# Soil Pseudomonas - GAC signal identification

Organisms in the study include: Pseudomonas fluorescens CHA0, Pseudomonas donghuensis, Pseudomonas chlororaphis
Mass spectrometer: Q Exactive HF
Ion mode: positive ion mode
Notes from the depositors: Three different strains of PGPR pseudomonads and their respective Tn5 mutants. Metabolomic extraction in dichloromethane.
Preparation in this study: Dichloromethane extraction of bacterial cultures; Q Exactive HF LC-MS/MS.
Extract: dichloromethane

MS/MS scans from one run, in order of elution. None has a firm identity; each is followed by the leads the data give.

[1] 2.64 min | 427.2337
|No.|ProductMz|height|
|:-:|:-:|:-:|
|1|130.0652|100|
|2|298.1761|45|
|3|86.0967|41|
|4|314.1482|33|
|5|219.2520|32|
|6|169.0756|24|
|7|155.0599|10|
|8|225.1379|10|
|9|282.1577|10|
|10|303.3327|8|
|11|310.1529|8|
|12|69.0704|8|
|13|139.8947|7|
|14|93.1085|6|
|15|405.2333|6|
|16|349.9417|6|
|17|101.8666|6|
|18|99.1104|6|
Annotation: Ion formula probably C23H31N4O4+.
Peak assignments: 298.1761 = C14H24N3O4+ (loss of C9H7N); 225.1379 = C15H17N2+; 169.0756 = C11H9N2+; 155.0599 = C10H7N2+; 130.0652 = C9H8N+; 86.0967 = C5H12N+; 69.0704 = C5H9+

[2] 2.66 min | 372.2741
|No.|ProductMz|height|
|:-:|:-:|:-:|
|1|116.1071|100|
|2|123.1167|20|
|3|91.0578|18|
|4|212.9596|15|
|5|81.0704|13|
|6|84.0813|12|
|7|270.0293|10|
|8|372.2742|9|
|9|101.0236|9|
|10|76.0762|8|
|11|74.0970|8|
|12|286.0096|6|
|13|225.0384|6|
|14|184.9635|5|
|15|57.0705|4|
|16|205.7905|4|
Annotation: Ion C20H38NO5+, likely [M+H]+ of C20H37NO5; structure open. Likely class: Fatty Acyls.
Chance of each structure for C20H37NO5 [M+H]+: CCOC(=O)CCCCC(=O)OC1CC(C)(C)N(CCOC)C(C)(C)C1 (in silico) 0.13; other 0.87
Peak assignments: 372.2742 = precursor; 123.1167 = C9H15+; 116.1071 = C6H14NO+; 101.0236 = C4H5O3+; 84.0813 = C5H10N+; 81.0704 = C6H9+; 76.0762 = C3H10NO+; 74.0970 = C4H12N+; 57.0705 = C4H9+

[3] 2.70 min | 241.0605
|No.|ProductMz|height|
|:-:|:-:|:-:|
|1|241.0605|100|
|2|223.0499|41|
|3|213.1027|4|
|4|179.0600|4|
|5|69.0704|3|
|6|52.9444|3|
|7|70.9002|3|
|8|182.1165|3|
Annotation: Ion C13H9N2O3+, likely [M+H]+ of C13H8N2O3; structure open.
Chance of each structure for C13H8N2O3 [M+H]+: 2-Hydroxyphenanzine-1-Carboxylic acid, O=C(O)c1c(O)ccc2nc3ccccc3nc12 0.17; 6-hydroxyphenazine-1-carboxylic acid, O=C(O)c1cccc2nc3c(O)cccc3nc12 0.09; other 0.74
Peak assignments: 241.0605 = precursor; 223.0499 = C13H7N2O2+ (loss of H2O); 179.0600 = C12H7N2+ (loss of CH2O3)

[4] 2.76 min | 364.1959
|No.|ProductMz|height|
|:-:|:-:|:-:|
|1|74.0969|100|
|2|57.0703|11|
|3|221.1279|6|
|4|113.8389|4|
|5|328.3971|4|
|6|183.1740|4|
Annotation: Small ions: 74.0969 C4H12N+, 57.0703 C4H9+. Candidate ion formulas, none certain: C16H30NO8+ (score 0.40, explains 61%). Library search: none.

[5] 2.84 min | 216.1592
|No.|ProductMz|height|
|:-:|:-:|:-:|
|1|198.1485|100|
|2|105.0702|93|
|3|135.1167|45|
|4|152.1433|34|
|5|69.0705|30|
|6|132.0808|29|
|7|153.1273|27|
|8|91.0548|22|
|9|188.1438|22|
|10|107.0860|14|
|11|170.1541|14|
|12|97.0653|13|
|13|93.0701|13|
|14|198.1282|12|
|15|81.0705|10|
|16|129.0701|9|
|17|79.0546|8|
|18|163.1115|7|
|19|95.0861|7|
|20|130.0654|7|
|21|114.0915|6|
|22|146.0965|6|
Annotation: Ion C11H22NO3+, likely [M+H]+ of C11H21NO3; structure open.
Peak assignments: 198.1485 = C11H20NO2+ (loss of H2O); 170.1541 = C10H20NO+ (loss of CH2O2); 163.1115 = C11H15O+ (loss of 2 H2O + NH3); 153.1273 = C10H17O+ (loss of CH5NO2); 152.1433 = C10H18N+ (loss of CH2O2 + H2O); 146.0965 = C10H12N+ (loss of CH10O3); 135.1167 = C10H15+ (loss of CH7NO3); 132.0808 = C9H10N+ (loss of C2H12O3); 114.0915 = C6H12NO+ (loss of C5H10O2); 107.0860 = C8H11+ (loss of C3H11NO3); 105.0702 = C8H9+ (loss of C3H13NO3); 97.0653 = C6H9O+ (loss of C5H13NO2); 95.0861 = C7H11+ (loss of C4H11NO3); 93.0701 = C7H9+ (loss of C4H13NO3); 91.0548 = C7H7+ (loss of C4H15NO3); 81.0705 = C6H9+ (loss of C5H13NO3); 79.0546 = C6H7+ (loss of C5H15NO3); 69.0705 = C5H9+ (loss of C6H13NO3)

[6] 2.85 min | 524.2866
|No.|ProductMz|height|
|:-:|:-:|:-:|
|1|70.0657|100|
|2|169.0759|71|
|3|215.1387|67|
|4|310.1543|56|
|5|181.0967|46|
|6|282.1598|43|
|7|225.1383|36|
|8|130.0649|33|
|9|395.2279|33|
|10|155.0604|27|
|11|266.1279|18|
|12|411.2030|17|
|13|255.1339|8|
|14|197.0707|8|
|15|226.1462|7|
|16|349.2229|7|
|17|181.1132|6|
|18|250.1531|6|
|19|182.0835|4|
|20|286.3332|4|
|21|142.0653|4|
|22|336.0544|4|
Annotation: Small ions: 130.0649 C9H8N+, 70.0657 C4H8N+. No formula scored well. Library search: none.

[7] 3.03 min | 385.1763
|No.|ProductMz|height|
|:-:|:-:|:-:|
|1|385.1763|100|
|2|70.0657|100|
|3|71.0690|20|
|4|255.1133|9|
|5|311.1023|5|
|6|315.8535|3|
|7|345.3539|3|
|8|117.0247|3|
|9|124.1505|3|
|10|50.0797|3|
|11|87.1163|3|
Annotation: Ion formula probably C21H25N2O5+.
Peak assignments: 385.1763 = precursor; 311.1023 = C17H15N2O4+ (loss of C4H10O); 255.1133 = C15H15N2O2+ (loss of C6H10O3); 70.0657 = C4H8N+

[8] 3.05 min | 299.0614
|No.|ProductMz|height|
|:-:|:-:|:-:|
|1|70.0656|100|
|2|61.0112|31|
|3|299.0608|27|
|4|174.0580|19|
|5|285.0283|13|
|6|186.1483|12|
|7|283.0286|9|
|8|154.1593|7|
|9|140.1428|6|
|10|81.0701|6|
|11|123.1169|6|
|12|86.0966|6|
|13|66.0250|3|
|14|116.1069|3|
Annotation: Small ions: 86.0966 C5H12N+, 81.0701 C6H9+, 70.0656 C4H8N+. No formula scored well. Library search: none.

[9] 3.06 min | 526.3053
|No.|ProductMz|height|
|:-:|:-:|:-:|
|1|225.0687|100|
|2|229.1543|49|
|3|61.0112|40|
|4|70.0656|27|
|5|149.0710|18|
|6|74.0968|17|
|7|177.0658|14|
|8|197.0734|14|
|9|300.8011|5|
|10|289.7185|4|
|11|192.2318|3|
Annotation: Small ions: 74.0968 C4H12N+, 70.0656 C4H8N+. No formula scored well. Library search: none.

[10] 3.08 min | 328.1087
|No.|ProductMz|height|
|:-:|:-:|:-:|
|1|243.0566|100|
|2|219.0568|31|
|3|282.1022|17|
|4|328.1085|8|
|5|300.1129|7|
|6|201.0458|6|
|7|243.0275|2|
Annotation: Candidate ion formulas, none certain: C17H15FN3O3+ (score 0.88, explains 65%); C18H19NO3P+ (score 0.10, explains 56%). Top candidate: [M+H]+ of C17H14FN3O3. Under C17H15FN3O3+: main product ions: 243.0566 C13H8FN2O2+, 219.0568 C11H8FN2O2+. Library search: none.

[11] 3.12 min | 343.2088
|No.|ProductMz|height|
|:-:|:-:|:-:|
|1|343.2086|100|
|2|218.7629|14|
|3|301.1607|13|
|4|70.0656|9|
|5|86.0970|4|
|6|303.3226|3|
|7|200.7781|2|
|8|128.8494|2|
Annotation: Small ions: 86.0970 C5H12N+, 70.0656 C4H8N+. No formula scored well. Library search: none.

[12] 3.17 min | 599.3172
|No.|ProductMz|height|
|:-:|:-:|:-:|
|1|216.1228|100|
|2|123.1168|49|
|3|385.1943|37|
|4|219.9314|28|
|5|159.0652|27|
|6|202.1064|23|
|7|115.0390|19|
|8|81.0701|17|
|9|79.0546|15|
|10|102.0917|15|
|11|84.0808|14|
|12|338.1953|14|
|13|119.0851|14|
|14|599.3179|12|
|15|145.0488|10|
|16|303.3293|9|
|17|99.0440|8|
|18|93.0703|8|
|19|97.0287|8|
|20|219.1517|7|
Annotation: Small ions: 159.0652 C7H11O4+, 123.1168 C9H15+, 115.0390 C5H7O3+, 102.0917 C5H12NO+, 99.0440 C5H7O2+, 97.0287 C5H5O2+, 93.0703 C7H9+, 84.0808 C5H10N+, 81.0701 C6H9+, 79.0546 C6H7+. No formula scored well. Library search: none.

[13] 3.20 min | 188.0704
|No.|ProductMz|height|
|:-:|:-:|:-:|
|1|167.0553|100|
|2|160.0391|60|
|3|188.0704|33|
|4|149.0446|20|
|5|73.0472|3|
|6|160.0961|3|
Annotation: Likely siloxane background ion.

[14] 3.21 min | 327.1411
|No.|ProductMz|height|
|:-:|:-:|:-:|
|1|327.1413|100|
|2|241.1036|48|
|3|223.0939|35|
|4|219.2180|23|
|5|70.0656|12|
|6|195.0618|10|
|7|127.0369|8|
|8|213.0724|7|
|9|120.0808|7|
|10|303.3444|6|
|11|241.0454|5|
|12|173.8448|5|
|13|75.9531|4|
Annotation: Small ions: 120.0808 C8H10N+, 70.0656 C4H8N+. No formula scored well. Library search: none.

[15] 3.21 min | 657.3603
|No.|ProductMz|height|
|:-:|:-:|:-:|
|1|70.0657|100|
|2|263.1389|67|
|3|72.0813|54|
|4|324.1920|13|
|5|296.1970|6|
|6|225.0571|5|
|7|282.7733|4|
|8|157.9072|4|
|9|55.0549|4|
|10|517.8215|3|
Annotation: Small ions: 72.0813 C4H10N+, 70.0657 C4H8N+. No formula scored well. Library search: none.

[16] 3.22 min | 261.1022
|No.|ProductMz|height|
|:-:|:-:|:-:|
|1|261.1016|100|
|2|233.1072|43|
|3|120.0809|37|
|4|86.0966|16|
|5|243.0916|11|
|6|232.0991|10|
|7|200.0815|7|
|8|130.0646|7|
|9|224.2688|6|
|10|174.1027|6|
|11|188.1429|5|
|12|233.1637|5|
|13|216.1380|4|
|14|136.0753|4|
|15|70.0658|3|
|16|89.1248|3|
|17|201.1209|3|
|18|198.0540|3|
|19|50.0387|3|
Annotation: Composition C17H13N2O+; not identified further.

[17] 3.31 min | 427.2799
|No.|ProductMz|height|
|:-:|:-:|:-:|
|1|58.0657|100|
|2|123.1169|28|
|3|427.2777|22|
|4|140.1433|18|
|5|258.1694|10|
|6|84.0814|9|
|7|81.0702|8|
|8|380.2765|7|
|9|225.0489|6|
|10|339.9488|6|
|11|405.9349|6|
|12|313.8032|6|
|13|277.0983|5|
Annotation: Ion C22H39N2O6+, likely [M+H]+ of C22H38N2O6; structure open.
Peak assignments: 427.2777 = precursor; 258.1694 = C13H24NO4+ (loss of C9H15NO2); 140.1433 = C9H18N+; 123.1169 = C9H15+; 84.0814 = C5H10N+; 81.0702 = C6H9+; 58.0657 = C3H8N+

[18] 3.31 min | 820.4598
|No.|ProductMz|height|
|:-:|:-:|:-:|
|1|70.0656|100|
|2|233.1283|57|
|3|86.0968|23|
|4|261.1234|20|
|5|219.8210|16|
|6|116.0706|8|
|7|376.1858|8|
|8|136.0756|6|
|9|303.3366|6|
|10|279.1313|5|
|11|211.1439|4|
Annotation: Small ions: 136.0756 C8H10NO+, 116.0706 C5H10NO2+, 86.0968 C5H12N+, 70.0656 C4H8N+. No formula scored well. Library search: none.

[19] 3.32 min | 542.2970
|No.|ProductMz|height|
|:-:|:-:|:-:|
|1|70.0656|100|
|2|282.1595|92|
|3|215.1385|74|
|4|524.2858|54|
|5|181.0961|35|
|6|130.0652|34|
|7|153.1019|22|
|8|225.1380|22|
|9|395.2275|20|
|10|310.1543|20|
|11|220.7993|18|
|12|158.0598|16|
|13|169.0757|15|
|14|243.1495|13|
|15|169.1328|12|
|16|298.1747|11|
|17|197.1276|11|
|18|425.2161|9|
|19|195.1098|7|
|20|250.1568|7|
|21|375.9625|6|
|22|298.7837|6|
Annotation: Small ions: 158.0598 C10H8NO+, 153.1019 C8H13N2O+, 130.0652 C9H8N+, 70.0656 C4H8N+. No formula scored well. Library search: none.

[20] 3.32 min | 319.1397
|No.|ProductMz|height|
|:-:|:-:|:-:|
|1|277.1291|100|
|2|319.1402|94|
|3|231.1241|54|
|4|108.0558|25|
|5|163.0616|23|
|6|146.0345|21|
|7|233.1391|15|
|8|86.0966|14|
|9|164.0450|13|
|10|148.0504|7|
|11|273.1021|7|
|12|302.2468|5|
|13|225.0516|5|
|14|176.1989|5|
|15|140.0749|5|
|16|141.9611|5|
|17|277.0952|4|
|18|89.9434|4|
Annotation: Ion C15H19N4O4+, likely [M+H]+ of C15H18N4O4; structure open.
Peak assignments: 319.1402 = precursor; 277.1291 = C13H17N4O3+ (loss of C2H2O); 233.1391 = C12H17N4O+ (loss of C3H2O3); 231.1241 = C12H15N4O+ (loss of C3H4O3); 164.0450 = C7H6N3O2+ (loss of C8H13NO2); 163.0616 = C7H7N4O+ (loss of C8H12O3); 148.0504 = C7H6N3O+ (loss of C8H13NO3); 146.0345 = C7H4N3O+ (loss of C8H15NO3); 108.0558 = C5H6N3+; 86.0966 = C5H12N+

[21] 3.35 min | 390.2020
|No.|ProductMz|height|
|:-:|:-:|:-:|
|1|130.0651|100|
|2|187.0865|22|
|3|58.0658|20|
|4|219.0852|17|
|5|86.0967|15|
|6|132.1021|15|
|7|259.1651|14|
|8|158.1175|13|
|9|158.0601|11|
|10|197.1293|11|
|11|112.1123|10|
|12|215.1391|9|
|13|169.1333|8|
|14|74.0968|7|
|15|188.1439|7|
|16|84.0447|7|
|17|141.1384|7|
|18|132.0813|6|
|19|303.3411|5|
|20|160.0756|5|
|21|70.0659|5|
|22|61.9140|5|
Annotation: Ion formula probably C20H28N3O5+.
Peak assignments: 259.1651 = C12H23N2O4+ (loss of C8H5NO); 215.1391 = C10H19N2O3+ (loss of C10H9NO2); 197.1293 = C10H17N2O2+ (loss of C10H11NO3); 188.1439 = C13H18N+; 187.0865 = C11H11N2O+; 169.1333 = C9H17N2O+; 160.0756 = C10H10NO+; 158.1175 = C8H16NO2+; 158.0601 = C10H8NO+; 141.1384 = C8H17N2+; 132.1021 = C6H14NO2+; 132.0813 = C9H10N+; 130.0651 = C9H8N+; 112.1123 = C7H14N+; 86.0967 = C5H12N+; 84.0447 = C4H6NO+; 74.0968 = C4H12N+; 70.0659 = C4H8N+; 58.0658 = C3H8N+

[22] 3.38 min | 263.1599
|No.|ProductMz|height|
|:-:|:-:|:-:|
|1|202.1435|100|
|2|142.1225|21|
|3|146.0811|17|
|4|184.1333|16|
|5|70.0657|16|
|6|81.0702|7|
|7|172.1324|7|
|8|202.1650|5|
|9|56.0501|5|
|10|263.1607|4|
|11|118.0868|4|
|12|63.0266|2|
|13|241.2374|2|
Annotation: Ion formula probably C11H23N2O5+.
Peak assignments: 263.1607 = precursor; 202.1435 = C10H20NO3+ (loss of CH3NO2); 184.1333 = C10H18NO2+ (loss of CH5NO3); 146.0811 = C6H12NO3+ (loss of C5H11NO2); 142.1225 = C8H16NO+ (loss of C3H7NO4); 81.0702 = C6H9+ (loss of C5H14N2O5); 70.0657 = C4H8N+ (loss of C7H15NO5); 56.0501 = C3H6N+
